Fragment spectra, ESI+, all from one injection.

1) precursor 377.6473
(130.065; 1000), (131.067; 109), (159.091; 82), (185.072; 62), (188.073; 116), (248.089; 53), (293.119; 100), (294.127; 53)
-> By mass alone: 159.091 C10H11N2+, 130.065 C9H8N+. Retention time: 330 s.

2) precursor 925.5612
(127.015; 41) C2H8O4P+, (155.011; 46) C3H8O5P+, (183.041; 360) C5H12O5P+, (201.052; 110) C5H14O6P+, (263.238; 36), (337.274; 1000) C21H37O3+, (338.277; 212), (445.272; 60) C23H42O6P+
-> Likely formula C23H43O7P ([2M+H]+, ion C46H87O14P2+). Class: Glycerophospholipids. This ion alone may not settle the call. (p = 0.81). Retention time: 449 s.

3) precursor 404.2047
(344.183; 1000) C18H27NNaO4+ loss of C2H4O2, (345.186; 252), (404.204; 738) C20H31NNaO6+ precursor
-> Tentative composition C20H31NNaO6+. (p = 0.75). Retention time: 266 s.

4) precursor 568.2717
(97.028; 17), (147.114; 64), (165.128; 23) C11H17O+, (166.130; 27), (193.123; 54) C12H17O2+, (307.211; 20) C15H31O6+, (324.214; 35) C16H31NNaO4+, (351.178; 43) C17H28NaO6+, (377.159; 128) C18H26NaO7+, (378.160; 31), (380.167; 23) C17H27NNaO7+, (394.186; 58) C20H28NO7+, (395.169; 134), (396.174; 21), (398.183; 21) C19H28NO8+, (437.178; 36) C20H30NaO9+, (440.196; 19), (455.188; 177) C20H32NaO10+, (456.190; 50), (480.256; 59) C23H39NNaO8+ loss of C3H4O3, (508.189; 16), (508.251; 446) C24H39NNaO9+ loss of C2H4O2, (509.254; 99), (510.253; 26), (524.216; 74), (542.230; 33), (568.274; 1000) C26H43NNaO11+ precursor
-> Tentative composition C26H43NNaO11+. (p = 0.70). Retention time: 256 s.
Ranked candidates for C26H43NO11 [M+Na]+: 5% [2,3,4,5-tetraacetyloxy-6-(decylamino)-6-oxohexyl] acetate, CCCCCCCCCCNC(=O)C(OC(C)=O)C(OC(C)=O)C(OC(C)=O)C(COC(C)=O)OC(C)=O | 5% CC(=O)NC1C(OCCCCCCCCCCCC(=O)O)OC(COC(C)=O)C(OC(C)=O)C1OC(C)=O | 90% none of these

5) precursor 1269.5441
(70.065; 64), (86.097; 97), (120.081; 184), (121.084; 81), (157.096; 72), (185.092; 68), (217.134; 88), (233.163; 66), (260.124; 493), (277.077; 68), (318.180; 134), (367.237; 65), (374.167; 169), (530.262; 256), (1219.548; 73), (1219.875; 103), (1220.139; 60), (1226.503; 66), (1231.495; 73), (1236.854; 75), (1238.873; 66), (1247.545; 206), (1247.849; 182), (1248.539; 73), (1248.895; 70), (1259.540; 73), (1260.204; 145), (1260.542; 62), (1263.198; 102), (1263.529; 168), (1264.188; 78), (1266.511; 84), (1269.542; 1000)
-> By mass alone: 120.081 C8H10N+, 86.097 C5H12N+, 70.065 C4H8N+. Retention time: 373 s.

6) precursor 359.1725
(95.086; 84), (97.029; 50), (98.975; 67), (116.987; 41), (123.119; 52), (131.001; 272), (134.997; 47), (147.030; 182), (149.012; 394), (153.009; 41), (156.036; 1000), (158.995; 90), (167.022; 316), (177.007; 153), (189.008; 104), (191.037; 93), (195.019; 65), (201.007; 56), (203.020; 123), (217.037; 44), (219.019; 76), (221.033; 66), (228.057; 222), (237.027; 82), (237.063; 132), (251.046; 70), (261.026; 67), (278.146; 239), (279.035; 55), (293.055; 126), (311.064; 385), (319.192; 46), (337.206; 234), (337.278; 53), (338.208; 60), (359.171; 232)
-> By mass alone: 97.029 C5H5O2+, 95.086 C7H11+. Retention time: 397 s.

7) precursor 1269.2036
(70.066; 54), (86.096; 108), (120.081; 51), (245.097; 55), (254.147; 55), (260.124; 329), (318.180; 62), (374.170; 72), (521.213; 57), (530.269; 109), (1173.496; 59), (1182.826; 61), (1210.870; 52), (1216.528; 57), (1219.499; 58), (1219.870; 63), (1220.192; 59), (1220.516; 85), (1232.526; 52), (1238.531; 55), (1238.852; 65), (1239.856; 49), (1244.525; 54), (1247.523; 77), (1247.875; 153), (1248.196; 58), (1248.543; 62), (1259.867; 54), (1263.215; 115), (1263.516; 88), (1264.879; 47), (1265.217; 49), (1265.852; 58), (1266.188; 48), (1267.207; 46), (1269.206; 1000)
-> By mass alone: 120.081 C8H10N+, 86.096 C5H12N+. Retention time: 371 s.

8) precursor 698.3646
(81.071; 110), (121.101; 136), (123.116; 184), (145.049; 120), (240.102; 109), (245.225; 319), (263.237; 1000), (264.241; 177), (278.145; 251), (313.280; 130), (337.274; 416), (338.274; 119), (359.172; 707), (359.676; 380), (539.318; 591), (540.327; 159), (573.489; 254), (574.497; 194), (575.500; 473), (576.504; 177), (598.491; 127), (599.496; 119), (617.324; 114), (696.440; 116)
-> By mass alone: 123.116 C9H15+, 121.101 C9H13+. Retention time: 406 s.

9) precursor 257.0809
(91.049; 50), (119.048; 171), (120.052; 53), (137.023; 1000) C7H5O3+, (147.044; 434) C9H7O2+, (257.080; 115) C15H13O4+ precursor
-> [M+H]+ of C15H12O4; probably isoliquiritigenin, O=C(C=Cc1ccc(O)cc1)c1ccc(O)cc1O or a near isomer. Class: Linear 1,3-diarylpropanoids. (p = 0.86). Retention time: 313 s.
Ranked candidates for C15H12O4 [M+H]+: 42% isoliquiritigenin, O=C(C=Cc1ccc(O)cc1)c1ccc(O)cc1O | 12% Liquiritigenin, O=C1CC(c2ccc(O)cc2)Oc2cc(O)ccc21 | 46% none of these

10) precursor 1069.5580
(127.039; 109) C6H7O3+, (129.055; 67) C6H9O3+, (141.018; 61) C6H5O4+, (145.050; 229) C6H9O4+, (147.066; 77) C6H11O4+, (189.164; 64) C14H21+, (201.164; 46) C15H21+, (203.180; 48) C15H23+, (205.159; 34), (207.175; 36), (217.197; 100), (365.319; 32), (405.351; 239) C30H45+, (406.358; 65), (423.362; 1000) C30H47O+, (424.366; 301), (425.370; 59), (441.374; 67) C30H49O2+, (567.399; 89), (568.411; 49), (581.382; 32), (582.389; 35), (599.396; 50) C36H55O7+, (600.389; 32)
-> [M+H]+ of C54H84O21; probably Soyasaponin bg, CC1=C(O)C(=O)CC(OC2CC(C)(C)CC3C4=CCC5C6(C)CCC(OC7OC(C(=O)O)C(O)C(O)C7OC7OC(CO)C(O)C(O)C7OC7OC(C)C(O)C(O)C7O)C(C)(CO)C6CCC5(C)C4(C)CCC23C)O1 or a near isomer. (p = 0.71). Retention time: 366 s.
Ranked candidates for C54H84O21 [M+H]+: 71% Soyasaponin bg, CC1=C(O)C(=O)CC(OC2CC(C)(C)CC3C4=CCC5C6(C)CCC(OC7OC(C(=O)O)C(O)C(O)C7OC7OC(CO)C(O)C(O)C7OC7OC(C)C(O)C(O)C7O)C(C)(CO)C6CCC5(C)C4(C)CCC23C)O1 | 29% none of these

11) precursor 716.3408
(185.069; 68), (253.133; 118) C16H17N2O+, (270.158; 36), (281.128; 1000) C17H17N2O2+, (282.131; 227), (350.149; 45), (368.159; 52), (417.157; 51), (449.217; 32), (467.228; 63) C25H31N4O5+, (484.254; 41), (502.243; 47), (512.247; 75) C21H34N7O8+, (530.242; 33)
-> Tentative composition C37H46N7O8+. This ion alone may not settle the call. (p = 0.72). Retention time: 329 s.

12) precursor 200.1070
(80.049; 31), (106.064; 148) C7H8N+ loss of C6H6O, (107.073; 140) C7H9N+•, (108.043; 279), (109.053; 1000) C6H7NO+•, (110.057; 51), (154.066; 45), (155.072; 41), (167.073; 42), (170.097; 34), (185.083; 123) C12H11NO+•, (198.090; 51), (200.106; 404) C13H14NO+ precursor
-> Tentatively 3-(4-methylanilino)phenol, Cc1ccc(Nc2cccc(O)c2)cc1 or a related isomer (C13H13NO, [M+H]+). (p = 0.50). Retention time: 337 s.

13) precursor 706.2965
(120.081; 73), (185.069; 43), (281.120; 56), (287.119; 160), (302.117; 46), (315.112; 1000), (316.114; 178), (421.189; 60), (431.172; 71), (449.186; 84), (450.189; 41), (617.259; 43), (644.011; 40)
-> By mass alone: 120.081 C8H10N+. Tentative formulas, best first: C37H44N3O11+ 0.09. Retention time: 327 s.

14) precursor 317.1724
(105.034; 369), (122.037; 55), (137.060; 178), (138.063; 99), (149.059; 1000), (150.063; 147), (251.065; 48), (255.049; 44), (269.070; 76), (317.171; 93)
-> Not annotated. Retention time: 345 s.

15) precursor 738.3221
(281.127; 49) C15H18N2NaO2+, (282.131; 31), (283.132; 19), (506.236; 24), (507.231; 14), (514.247; 11), (524.248; 37), (525.258; 19), (534.231; 29), (549.732; 12), (552.243; 368), (553.242; 123), (554.242; 20), (642.276; 15), (642.783; 16), (735.312; 34), (735.811; 32), (736.319; 16), (738.322; 1000)
-> Likely formula C37H45N7O8 ([M+Na]+, ion C37H45N7NaO8+). (p = 0.71). Retention time: 329 s.

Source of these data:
Source given for the study: food metagenome
MS platform: maXis
Material: raw english pea
Method: dilution 1x
Study: GFOP - subsets - Qemistree
